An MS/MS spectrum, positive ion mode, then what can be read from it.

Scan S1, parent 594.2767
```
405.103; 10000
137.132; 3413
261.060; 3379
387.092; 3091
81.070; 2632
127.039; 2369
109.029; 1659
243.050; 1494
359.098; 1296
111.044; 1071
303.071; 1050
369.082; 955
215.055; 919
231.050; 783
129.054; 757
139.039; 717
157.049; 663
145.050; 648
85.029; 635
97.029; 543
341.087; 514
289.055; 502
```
Ion C26H44NO14+, likely [M+NH4]+ of C26H40O14; structure open. This scan alone may not settle the call. Estimated probability 0.79. Elutes at 5.3 min.
Peak assignments: m/z 405.103 C16H21O12+; m/z 359.098 C15H19O10+; m/z 303.071 C12H15O9+; m/z 289.055 C11H13O9+; m/z 261.060 C10H13O8+; m/z 243.050 C10H11O7+; m/z 231.050 C9H11O7+; m/z 215.055 C9H11O6+; m/z 157.049 C7H9O4+; m/z 145.050 C6H9O4+; m/z 139.039 C7H7O3+; m/z 137.132 C10H17+; m/z 129.054 C6H9O3+; m/z 127.039 C6H7O3+; m/z 111.044 C6H7O2+; m/z 109.029 C6H5O2+; m/z 97.029 C5H5O2+; m/z 85.029 C4H5O2+; m/z 81.070 C6H9+

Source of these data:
Organism or sample type: Loropetalum chinense
MS platform: Orbitrap Fusion
Sample: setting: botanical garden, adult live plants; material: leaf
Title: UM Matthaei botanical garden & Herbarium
